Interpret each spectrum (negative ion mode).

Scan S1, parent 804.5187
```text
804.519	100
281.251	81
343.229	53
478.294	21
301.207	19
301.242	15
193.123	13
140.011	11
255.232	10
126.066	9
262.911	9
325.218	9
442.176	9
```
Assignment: The ion is C45H75NO9P-. tR 6.1 min. Collision energy 25.

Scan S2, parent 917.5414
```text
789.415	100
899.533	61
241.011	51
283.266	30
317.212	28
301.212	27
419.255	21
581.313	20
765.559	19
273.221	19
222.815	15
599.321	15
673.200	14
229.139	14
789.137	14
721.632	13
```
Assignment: Tentative composition C47H82O15P-. This scan alone may not settle the call. tR 6.2 min. Collision energy 25.

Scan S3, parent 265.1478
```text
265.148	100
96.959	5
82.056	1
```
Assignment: C12H25O4S-; most likely C12H26O4S as [M-H]-. No structure assigned. This scan alone may not settle the call. tR 6.1 min. Collision energy 25.
Fragment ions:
  265.148 precursor
  96.959 HO4S-
Candidates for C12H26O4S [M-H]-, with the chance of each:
  Dodecyl sulfate, CCCCCCCCCCCCOS(=O)(=O)O 28%
  something else 72%

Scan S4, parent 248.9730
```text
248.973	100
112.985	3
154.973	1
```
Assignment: Likely inorganic or metal-containing ion. This scan alone may not settle the call. tR 6.1 min. Collision energy 25.

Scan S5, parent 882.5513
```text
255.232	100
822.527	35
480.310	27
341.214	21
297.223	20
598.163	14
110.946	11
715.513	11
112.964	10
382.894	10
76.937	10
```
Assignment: Tentative composition C47H81NO12P-. This scan alone may not settle the call. tR 6.1 min. Collision energy 25.
Fragment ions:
  822.527 C45H77NO10P- (C2H4O2 lost)
  480.310 C23H47NO7P-
  341.214 C25H27N-•
  297.223 C21H29O-
  255.232 C16H31O2-

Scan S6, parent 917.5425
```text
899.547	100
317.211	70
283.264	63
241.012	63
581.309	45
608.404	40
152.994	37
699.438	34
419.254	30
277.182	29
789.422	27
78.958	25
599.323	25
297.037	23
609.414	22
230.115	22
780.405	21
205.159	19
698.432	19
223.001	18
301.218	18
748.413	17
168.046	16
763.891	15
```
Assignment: Tentative composition C47H82O15P-. tR 6.1 min. Collision energy 25.

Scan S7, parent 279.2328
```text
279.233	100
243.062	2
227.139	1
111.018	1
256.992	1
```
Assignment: Tentative composition C18H31O2-. Possibly formed in the source. tR 6.0 min. Collision energy 25.

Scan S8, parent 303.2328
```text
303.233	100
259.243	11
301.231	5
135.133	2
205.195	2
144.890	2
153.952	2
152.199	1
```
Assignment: Tentative composition C20H31O2-. Possibly formed in the source. tR 6.0 min. Collision energy 25.
Fragment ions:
  303.233 precursor
  259.243 C19H31- (CO2 lost)
  205.195 C15H25- (C5H6O2 lost)

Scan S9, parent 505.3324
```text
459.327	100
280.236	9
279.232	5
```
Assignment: Tentative composition C33H45O4-. tR 6.2 min. Collision energy 25.
Fragment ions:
  459.327 C32H43O2- (CH2O2 lost)

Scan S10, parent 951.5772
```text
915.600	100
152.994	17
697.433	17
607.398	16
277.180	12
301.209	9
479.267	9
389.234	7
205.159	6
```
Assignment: C56H84ClO10-; most likely C56H84O10 as [M+Cl]-. No structure assigned. tR 6.1 min. Collision energy 25.
Fragment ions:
  915.600 C56H83O10- (HCl lost)
  697.433 C41H61O9-
  389.234 C23H33O5-
  277.180 C17H25O3-
  205.159 C14H21O-
Candidates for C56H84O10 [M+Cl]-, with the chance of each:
  CC(C)(C)c1cc(CCC(=O)OCC(CO)(COC(=O)CCc2cc(C(C)(C)C)c(O)c(C(C)(C)C)c2)COC(=O)CCc2cc(C(C)(C)C)c(O)c(C(C)(C)C)c2)cc(C(C)(C)C)c1O 50%
  something else 50%

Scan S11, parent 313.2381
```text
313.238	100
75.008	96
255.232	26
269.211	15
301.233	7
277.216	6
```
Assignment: C18H33O4-; most likely C18H34O4 as [M-H]-. No structure assigned. tR 6.1 min. Collision energy 25.

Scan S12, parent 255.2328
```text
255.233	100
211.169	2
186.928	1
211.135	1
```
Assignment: Likely inorganic or metal-containing ion. This scan alone may not settle the call. tR 6.1 min. Collision energy 25.

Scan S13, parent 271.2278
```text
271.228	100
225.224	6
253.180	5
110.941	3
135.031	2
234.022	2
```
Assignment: Tentative composition C16H31O3-. tR 6.2 min. Collision energy 25.

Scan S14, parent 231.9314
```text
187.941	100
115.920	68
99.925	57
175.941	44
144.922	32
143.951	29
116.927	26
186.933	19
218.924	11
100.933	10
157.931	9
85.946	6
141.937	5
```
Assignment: Likely inorganic or metal-containing ion. tR 6.2 min. Collision energy 25.

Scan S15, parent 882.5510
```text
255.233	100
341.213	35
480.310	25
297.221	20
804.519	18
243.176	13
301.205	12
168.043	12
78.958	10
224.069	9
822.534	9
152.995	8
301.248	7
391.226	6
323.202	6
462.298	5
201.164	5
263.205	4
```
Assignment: C47H81NO12P-; most likely C46H80NO10P as [M+HCOO]-. No structure assigned. Class: Glycerophospholipids. tR 6.2 min. Collision energy 25.
Fragment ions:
  804.519 C45H75NO9P- (C2H6O3 lost)
  462.298 C23H45NO6P-
  391.226 C19H36O6P-
  341.213 C18H32NO3P-•
  323.202 C22H27O2-
  301.205 C19H27NO2-•
  255.233 C16H31O2-
  243.176 C17H23O-
  224.069 C7H15NO5P-
  201.164 C15H21-
  168.043 C4H11NO4P-
  152.995 C3H6O5P-

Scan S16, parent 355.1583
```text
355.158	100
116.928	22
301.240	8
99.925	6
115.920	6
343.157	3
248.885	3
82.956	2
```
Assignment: Likely iron adduct ion: FeC17H31O4-. tR 6.1 min. Collision energy 25.

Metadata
Organism or sample type: Mus musculus
Mass spectrometer: Thermo Q Exactive Plus Orbitrap
Preparation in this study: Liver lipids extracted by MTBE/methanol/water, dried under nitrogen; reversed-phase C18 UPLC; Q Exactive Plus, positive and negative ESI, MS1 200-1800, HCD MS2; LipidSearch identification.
Treatment: 24 h fasting, no NAC
Material: liver
Method: negative mode, reversed phase C18
Genotype: wild type
This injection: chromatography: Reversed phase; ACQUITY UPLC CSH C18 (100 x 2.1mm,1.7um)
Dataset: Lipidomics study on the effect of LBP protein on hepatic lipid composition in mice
